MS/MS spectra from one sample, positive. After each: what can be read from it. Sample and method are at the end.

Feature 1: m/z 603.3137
130.050:66[C5H8NO3+] 136.076:172[C8H10NO+] 147.077:309[C5H11N2O3+] 169.134:171[C9H17N2O+] 197.129:176[C10H17N2O2+] 201.124:42[C9H17N2O3+] 227.103:80 233.129:79[C13H17N2O2+] 244.129:999[C10H18N3O4+] 261.123:56[C14H17N2O3+] 360.193:38 407.193:102[C19H27N4O6+] 504.246:35 603.314:293[C29H43N6O8+ (precursor)]
Identity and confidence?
[M+H]+ of C29H42N6O8; probably CC(C)C(N)C(=O)N1CCCC1C(=O)NC(Cc1ccc(O)cc1)C(=O)N1CCCC1C(=O)NC(CCC(N)=O)C(=O)O or a near isomer. Class: Polypeptides. Retention time: 1.7 min.
Chance of each structure for C29H42N6O8 [M+H]+: CC(C)C(N)C(=O)N1CCCC1C(=O)NC(Cc1ccc(O)cc1)C(=O)N1CCCC1C(=O)NC(CCC(N)=O)C(=O)O 78%; not listed 22%

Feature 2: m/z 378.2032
104.053:35 136.076:344[C8H10NO+] 169.134:32 215.139:999[C10H19N2O3+] 231.098:41[C9H15N2O5+] 233.129:176[C13H17N2O2+] 247.111:86[C18H15O+] 261.123:141[C14H17N2O3+] 378.203:160[C19H28N3O5+ (precursor)]
Annotation?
[M+H]+ of C19H27N3O5; probably Tyr-Pro-Val, CC(C)C(NC(=O)C1CCCN1C(=O)C(N)Cc1ccc(O)cc1)C(=O)O or a near isomer. Retention time: 1.8 min.
Chance of each structure for C19H27N3O5 [M+H]+: Tyr-Pro-Val, CC(C)C(NC(=O)C1CCCN1C(=O)C(N)Cc1ccc(O)cc1)C(=O)O 72%; not listed 28%

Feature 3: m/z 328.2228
86.097:147[C5H12N+] 98.060:32 169.134:148[C9H17N2O+] 183.149:103[C10H19N2O+] 197.129:134[C10H17N2O2+] 211.144:93[C11H19N2O2+] 215.139:947[C10H19N2O3+] 229.155:999[C11H21N2O3+] 328.223:263[C16H30N3O4+ (precursor)]
Identity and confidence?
[M+H]+ of C16H29N3O4; a weak lead is CCC(C)C(NC(=O)C1CCCN1C(=O)C(N)C(C)C)C(=O)O or something close to it. Retention time: 1.8 min.
Chance of each structure for C16H29N3O4 [M+H]+: Ile-Pro-Val, CCC(C)C(N)C(=O)N1CCCC1C(=O)NC(C(=O)O)C(C)C 28%; Leu-Pro-Val, CC(C)CC(N)C(=O)N1CCCC1C(=O)NC(C(=O)O)C(C)C 14%; Diprotin B, CC(C)CC(NC(=O)C1CCCN1C(=O)C(N)C(C)C)C(=O)O 8%; CCC(C)C(NC(=O)C1CCCN1C(=O)C(N)C(C)C)C(=O)O 6%; not listed 44%

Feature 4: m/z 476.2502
84.045:68[C4H6NO+] 84.081:37[C5H10N+] 86.097:91[C5H12N+] 104.053:83 129.102:81[C6H13N2O+] 144.066:330[C6H10NO3+] 161.092:497[C6H13N2O3+] 169.059:25[C5H10N2NaO3+] 172.116:134 198.076:80 200.103:25[C8H14N3O3+] 215.103:173[C9H15N2O4+] 217.137:322 230.091:30[C10H13N3NaO2+] 232.129:395[C9H18N3O4+] 245.132:103 248.101:112[C10H15N3NaO3+] 266.111:98 316.168:55 333.190:129[C15H26N4NaO3+] 343.175:69 361.185:81[C16H26N4NaO4+] 377.189:28 379.196:195 435.192:39 458.238:112[C21H33N5NaO5+] 459.222:40[C21H32N4NaO6+] 476.249:999[C21H35N5NaO6+ (precursor)]
Best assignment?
Best ion formula, uncertain: C21H35N5NaO6+. This ion alone may not settle the call. Retention time: 1.8 min.

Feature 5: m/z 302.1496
125.071:57[C6H9N2O+] 130.065:21[C9H8N+] 146.060:39[C9H8NO+] 159.092:44[C10H11N2+] 188.071:466[C11H10NO2+] 205.097:379[C11H13N2O2+] 256.145:30[C15H18N3O+] 302.150:999[C16H20N3O3+ (precursor)]
Which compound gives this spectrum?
[M+H]+ of C16H19N3O3; a weak lead is prolyltryptophan, O=C(O)C(Cc1c[nH]c2ccccc12)NC(=O)C1CCCN1 or something close to it. Retention time: 1.8 min.
Chance of each structure for C16H19N3O3 [M+H]+: prolyltryptophan, O=C(O)C(Cc1c[nH]c2ccccc12)NC(=O)C1CCCN1 70%; not listed 30%

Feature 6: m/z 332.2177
84.044:63[C4H6NO+] 84.081:98[C5H10N+] 86.097:999[C5H12N+] 110.071:85[C5H8N3+] 116.071:63[C5H10NO2+] 118.086:86[C5H12NO2+] 120.081:111[C8H10N+] 129.102:69[C6H13N2O+] 130.066:31 142.123:222[C8H16NO+] 157.097:103[C7H13N2O2+] 158.061:34 173.129:142[C8H17N2O2+] 175.086:37 181.061:35 185.092:63[C8H13N2O3+] 187.144:458[C9H19N2O2+] 197.128:35 201.124:118[C9H17N2O3+] 215.139:408[C10H19N2O3+] 219.134:439[C9H19N2O4+] 221.092:76
Identity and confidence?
[M+H]+ of C15H29N3O5; a weak lead is Ile-Thr-Val, CCC(C)C(N)C(=O)NC(C(=O)NC(C(=O)O)C(C)C)C(C)O or something close to it. Class: Polypeptides. Retention time: 1.9 min.
Chance of each structure for C15H29N3O5 [M+H]+: Ile-Thr-Val, CCC(C)C(N)C(=O)NC(C(=O)NC(C(=O)O)C(C)C)C(C)O 41%; Leu-Thr-Val, CC(C)CC(N)C(=O)NC(C(=O)NC(C(=O)O)C(C)C)C(C)O 7%; not listed 52%

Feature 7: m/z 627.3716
86.097:486[C5H12N+] 169.134:421[C9H17N2O+] 171.113:122[C8H15N2O2+] 173.129:94[C8H17N2O2+] 183.149:567[C10H19N2O+] 197.129:535[C10H17N2O2+] 199.108:206[C9H15N2O3+] 201.123:55[C9H17N2O3+] 211.144:483[C11H19N2O2+] 215.139:155[C10H19N2O3+] 217.119:999 228.170:54[C11H22N3O2+] 264.207:93[C15H26N3O+] 268.166:90[C13H22N3O3+] 292.202:249[C16H26N3O2+] 294.181:336[C15H24N3O3+] 300.155:67[C13H22N3O5+] 310.212:132[C16H28N3O3+] 312.191:504[C15H26N3O4+] 318.166:373[C13H24N3O6+] 329.182:60 367.234:64 383.266:118 393.250:231 411.261:719 528.304:86[C24H42N5O8+] 609.362:65[C29H49N6O8+] 627.372:739[C29H51N6O9+ (precursor)]
What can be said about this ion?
[M+H]+ of C29H50N6O9; a weak lead is CCC(C)C(NC(=O)C1CCCN1C(=O)C(N)C(C)C)C(=O)NC(C(=O)N1CCCC1C(=O)NC(C(=O)O)C(C)O)C(C)O or something close to it. Retention time: 1.9 min.
Chance of each structure for C29H50N6O9 [M+H]+: CCC(C)C(NC(=O)C1CCCN1C(=O)C(N)C(C)C)C(=O)NC(C(=O)N1CCCC1C(=O)NC(C(=O)O)C(C)O)C(C)O 26%; CC(C)CC(NC(=O)C1CCCN1C(=O)C(N)C(C)C)C(=O)NC(C(=O)N1CCCC1C(=O)NC(C(=O)O)C(C)O)C(C)O (in silico) 6%; not listed 68%

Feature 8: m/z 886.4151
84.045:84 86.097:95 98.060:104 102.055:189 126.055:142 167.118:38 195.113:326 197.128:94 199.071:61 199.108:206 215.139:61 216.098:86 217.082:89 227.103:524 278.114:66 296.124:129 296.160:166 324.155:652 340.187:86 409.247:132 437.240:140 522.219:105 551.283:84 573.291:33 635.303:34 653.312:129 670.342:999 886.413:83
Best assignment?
Small ions: 102.055 C4H8NO2+, 86.097 C5H12N+, 84.045 C4H6NO+. No confident formula. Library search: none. Retention time: 1.9 min.

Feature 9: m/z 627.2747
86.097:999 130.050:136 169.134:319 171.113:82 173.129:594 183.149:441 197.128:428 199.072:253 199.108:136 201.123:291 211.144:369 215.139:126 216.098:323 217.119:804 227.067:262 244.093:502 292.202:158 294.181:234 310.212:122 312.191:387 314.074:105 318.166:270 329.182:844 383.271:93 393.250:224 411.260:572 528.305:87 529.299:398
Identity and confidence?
Losses from the precursor: H3PO4 to 529.299. Small ions: 130.050 C5H8NO3+, 86.097 C5H12N+. Possible markers: 86.097 (leucine or isoleucine immonium). No confident formula. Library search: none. Retention time: 1.9 min.

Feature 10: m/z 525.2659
86.097:102[C5H12N+] 110.071:70[C5H8N3+] 130.050:66[C5H8NO3+] 147.076:302[C5H11N2O3+] 226.119:44[C10H16N3O3+] 227.102:92[C10H15N2O4+] 244.129:999[C10H18N3O4+] 314.171:39 315.174:53
Identity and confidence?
Likely formula C23H36N6O8 ([M+H]+, ion C23H37N6O8+). Class: Polypeptides. Retention time: 1.9 min.
Chance of each structure for C23H36N6O8 [M+H]+: CC(C)CC(NC(=O)CNC(=O)C1CCC(=O)N1)C(=O)N1CCCC1C(=O)NC(CCC(N)=O)C(=O)O (in silico) 6%; CCC(C)C(NC(=O)CNC(=O)C1CCC(=O)N1)C(=O)N1CCCC1C(=O)NC(CCC(N)=O)C(=O)O (in silico) 4%; not listed 90%

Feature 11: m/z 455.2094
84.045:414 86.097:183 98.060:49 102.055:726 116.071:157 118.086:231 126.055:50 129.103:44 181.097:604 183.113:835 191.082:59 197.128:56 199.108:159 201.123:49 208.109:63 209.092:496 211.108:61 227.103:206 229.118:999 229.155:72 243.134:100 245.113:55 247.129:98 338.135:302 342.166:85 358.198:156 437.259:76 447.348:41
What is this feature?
Small ions: 118.086 C5H12NO2+, 116.071 C5H10NO2+, 102.055 C4H8NO2+, 86.097 C5H12N+, 84.045 C4H6NO+. Possible markers: 86.097 (leucine or isoleucine immonium), 84.045 (glutamate or glutamine fragment). No confident formula. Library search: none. Retention time: 2.0 min.

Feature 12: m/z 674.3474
86.097:804[C5H12N+] 112.087:114[C5H10N3+] 115.087:146[C5H11N2O+] 120.081:151[C8H10N+] 129.102:107[C6H13N2O+] 147.076:149[C5H11N2O3+] 157.097:163[C7H13N2O2+] 171.113:118[C8H15N2O2+] 185.092:284[C8H13N2O3+] 217.134:121[C13H17N2O+] 225.170:117[C11H21N4O+] 235.093:179 244.130:154 258.145:166 332.145:877 333.190:564 343.175:120 361.185:144 458.238:138 476.247:128 527.288:153[C28H39N4O6+] 555.292:345 556.273:301 573.304:392 594.341:188 612.351:786[C29H47N7NaO6+] 656.338:999[C30H47N7NaO8+] 657.321:860[C30H46N6NaO9+]
Identity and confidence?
Likely formula C30H49N7O9 ([M+Na]+, ion C30H49N7NaO9+). This ion alone may not settle the call. Retention time: 2.0 min.

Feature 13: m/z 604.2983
84.044:57[C4H6NO+] 98.060:58[C5H8NO+] 102.055:52[C4H8NO2+] 116.071:487[C5H10NO2+] 126.055:41[C6H8NO2+] 136.076:881[C8H10NO+] 169.134:999[C9H17N2O+] 181.097:52[C9H13N2O2+] 197.128:719[C10H17N2O2+] 201.123:93[C9H17N2O3+] 209.093:74[C10H13N2O3+] 227.103:861[C10H15N2O4+] 229.118:155[C10H17N2O4+] 233.129:817[C13H17N2O2+] 245.113:86[C10H17N2O5+] 261.123:861[C14H17N2O3+] 265.118:38 293.112:63[C14H17N2O5+] 298.176:36 314.185:65[C18H24N3O2+] 326.171:687[C15H24N3O5+] 342.182:238[C19H24N3O3+] 360.192:337[C19H26N3O4+] 441.235:174[C20H33N4O7+] 461.239:203[C23H33N4O6+] 489.234:943[C24H33N4O7+] 507.243:35 604.298:857[C29H42N5O9+ (precursor)]
Annotation?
[M+H]+ of C29H41N5O9; probably beta-casochemotide-1, CC(C)C(NC(=O)C1CCCN1C(=O)C(N)Cc1ccc(O)cc1)C(=O)NC(CCC(=O)O)C(=O)N1CCCC1C(=O)O or a near isomer. Class: Polypeptides. Retention time: 2.0 min.
Chance of each structure for C29H41N5O9 [M+H]+: beta-casochemotide-1, CC(C)C(NC(=O)C1CCCN1C(=O)C(N)Cc1ccc(O)cc1)C(=O)NC(CCC(=O)O)C(=O)N1CCCC1C(=O)O 79%; not listed 21%

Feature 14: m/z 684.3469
86.096:47[C5H12N+] 110.071:689[C5H8N3+] 138.066:37 155.093:280[C6H11N4O+] 163.087:46[C9H11N2O+] 181.097:162[C9H13N2O2+] 191.081:521[C10H11N2O2+] 209.092:115[C10H13N2O3+] 248.114:47[C11H14N5O2+] 249.098:75 266.125:358 300.145:82 302.161:97 318.157:88 328.140:62 339.202:63 345.168:67 346.151:548 363.178:649 446.215:234[C20H28N7O5+] 456.199:55[C21H26N7O5+] 474.210:999[C21H28N7O6+] 476.257:55 543.267:44[C25H35N8O6+] 571.263:251[C26H35N8O7+] 639.324:54[C31H43N8O7+] 656.352:319[C31H46N9O7+] 684.345:594[C32H46N9O8+ (precursor)]
Identity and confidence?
Best ion formula, uncertain: C32H46N9O8+. Retention time: 2.0 min.

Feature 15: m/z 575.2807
84.044:141[C4H6NO+] 84.081:305[C5H10N+] 86.097:999[C5H12N+] 101.071:184[C4H9N2O+] 102.055:181[C4H8NO2+] 120.081:378[C8H10N+] 129.102:354[C6H13N2O+] 145.097:500[C6H13N2O2+] 146.118:430[C7H16NO2+] 173.092:362[C7H13N2O3+] 173.128:397[C8H17N2O2+] 199.107:528[C9H15N2O3+] 201.124:233[C9H17N2O3+] 212.102:142[C9H14N3O3+] 216.099:210[C8H14N3O4+] 217.135:341[C13H17N2O+] 226.119:187[C10H16N3O3+] 227.103:463[C10H15N2O4+] 244.093:178[C9H14N3O5+] 244.131:140 245.130:284[C14H17N2O2+] 258.108:166[C10H16N3O5+] 261.090:175[C18H13O2+] 331.160:306[C13H23N4O6+] 376.154:616 412.182:175[C17H26N5O7+] 428.213:316[C18H30N5O7+] 575.284:964[C27H39N6O8+ (precursor)]
Annotation?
[M+H]+ of C27H38N6O8; probably NC(=O)CCC(NC(=O)C1CCCN1C(=O)C1CCCN1C(=O)C(N)Cc1ccccc1)C(=O)NC(CO)C(=O)O or a near isomer. A better scan would help confirm this. Retention time: 2.1 min.
Chance of each structure for C27H38N6O8 [M+H]+: NC(=O)CCC(NC(=O)C1CCCN1C(=O)C1CCCN1C(=O)C(N)Cc1ccccc1)C(=O)NC(CO)C(=O)O 72%; not listed 28%

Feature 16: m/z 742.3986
86.097:167[C5H12N+] 102.055:68[C4H8NO2+] 127.087:58[C6H11N2O+] 148.060:44[C5H10NO4+] 155.082:562[C7H11N2O2+] 169.134:167[C9H17N2O+] 185.165:57[C10H21N2O+] 187.072:65[C7H11N2O4+] 197.129:166[C10H17N2O2+] 213.160:44[C11H21N2O2+] 215.139:58[C10H19N2O3+] 247.128:44[C10H19N2O5+] 254.150:123[C12H20N3O3+] 256.129:169[C11H18N3O4+] 284.124:999[C12H18N3O5+] 300.155:101[C13H22N3O5+] 355.198:140 369.214:242 382.177:47 383.193:329 397.209:412 468.282:210 478.268:45[C23H36N5O6+] 496.277:318 567.351:50 595.347:153 643.332:93[C28H47N6O11+] 742.399:751[C33H56N7O12+ (precursor)]
What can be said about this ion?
[M+H]+ of C33H55N7O12; a weak lead is CCC(C)C(NC(=O)C(CCC(=O)O)NC(=O)CNC(=O)C1CCCN1C(=O)C(N)C(C)C)C(=O)NC(C(=O)NC(CCC(=O)O)C(=O)O)C(C)C or something close to it. Retention time: 2.1 min.
Chance of each structure for C33H55N7O12 [M+H]+: CCC(C)C(NC(=O)C(CCC(=O)O)NC(=O)CNC(=O)C1CCCN1C(=O)C(N)C(C)C)C(=O)NC(C(=O)NC(CCC(=O)O)C(=O)O)C(C)C 55%; CC(C)CC(NC(=O)C(CCC(=O)O)NC(=O)CNC(=O)C1CCCN1C(=O)C(N)C(C)C)C(=O)NC(C(=O)NC(CCC(=O)O)C(=O)O)C(C)C (in silico) 3%; not listed 42%

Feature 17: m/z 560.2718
120.081:280[C8H10N+] 141.102:301[C7H13N2O+] 148.060:31 169.097:322[C8H13N2O2+] 217.134:70[C13H17N2O+] 245.113:999[C10H17N2O5+] 298.155:31 316.165:95[C17H22N3O3+] 392.182:130[C19H26N3O6+] 560.272:168[C27H38N5O8+ (precursor)]
Best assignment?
[M+H]+ of C27H37N5O8; probably CC(N)C(=O)N1CCCC1C(=O)NC(Cc1ccccc1)C(=O)N1CCCC1C(=O)NC(CCC(=O)O)C(=O)O or a near isomer. Retention time: 2.1 min.
Chance of each structure for C27H37N5O8 [M+H]+: CC(N)C(=O)N1CCCC1C(=O)NC(Cc1ccccc1)C(=O)N1CCCC1C(=O)NC(CCC(=O)O)C(=O)O 77%; not listed 23%

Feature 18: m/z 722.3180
84.045:38 86.097:40 101.071:89[C4H9N2O+] 115.087:47[C5H11N2O+] 126.055:44[C6H8NO2+] 195.113:55[C10H15N2O2+] 198.124:42[C9H16N3O2+] 203.118:74[C12H15N2O+] 216.098:103 217.083:74 226.119:157[C10H16N3O3+] 231.113:31 234.109:51 267.116:66 295.110:50 314.134:42 323.172:84 328.165:90 331.161:208 392.165:66 410.204:30 428.214:999 722.322:79[C32H48N7O10S+ (precursor)]
Identity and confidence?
Best ion formula, uncertain: C32H48N7O10S+. Retention time: 2.1 min.
Chance of each structure for C32H47N7O10S [M+H]+: CS(=O)CCC(N)C(=O)NC(Cc1ccccc1)C(=O)N1CCCC1C(=O)N1CCCC1C(=O)NC(CCC(N)=O)C(=O)NC(CO)C(=O)O (in silico) 10%; not listed 90%

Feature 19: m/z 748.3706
84.081:208[C5H10N+] 101.107:68[C5H13N2+] 116.071:67[C5H10NO2+] 120.081:69[C8H10N+] 129.102:324[C6H13N2O+] 130.086:109[C6H12NO2+] 147.113:274[C6H15N2O2+] 167.082:124[C8H11N2O2+] 185.092:215[C8H13N2O3+] 209.128:55[C11H17N2O2+] 215.086:30 217.134:442[C13H17N2O+] 226.155:243[C11H20N3O2+] 227.139:30 233.096:248 243.080:51 244.166:999[C11H22N3O3+] 245.128:139[C14H17N2O2+] 261.090:240 340.132:54 358.144:47 391.233:55 488.287:249 619.329:45[C30H47N6O6S+] 730.360:134[C35H52N7O8S+] 748.370:614[C35H54N7O9S+ (precursor)]
Which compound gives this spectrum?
[M+H]+ of C35H53N7O9S; probably CSCCC(NC(=O)C(N)CCC(=O)O)C(=O)N1CCCC1C(=O)NC(Cc1ccccc1)C(=O)N1CCCC1C(=O)NC(CCCCN)C(=O)O or a near isomer. Class: Polypeptides. Retention time: 2.1 min.
Chance of each structure for C35H53N7O9S [M+H]+: CSCCC(NC(=O)C(N)CCC(=O)O)C(=O)N1CCCC1C(=O)NC(Cc1ccccc1)C(=O)N1CCCC1C(=O)NC(CCCCN)C(=O)O 78%; not listed 22%

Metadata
Species: Bacillus subtilis
Instrument: Q-Exactive
Run details: genotype: surfactin (srf) knockout
Project: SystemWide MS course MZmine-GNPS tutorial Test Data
Keywords: Metabolomics, MZmine, GNPS, test data
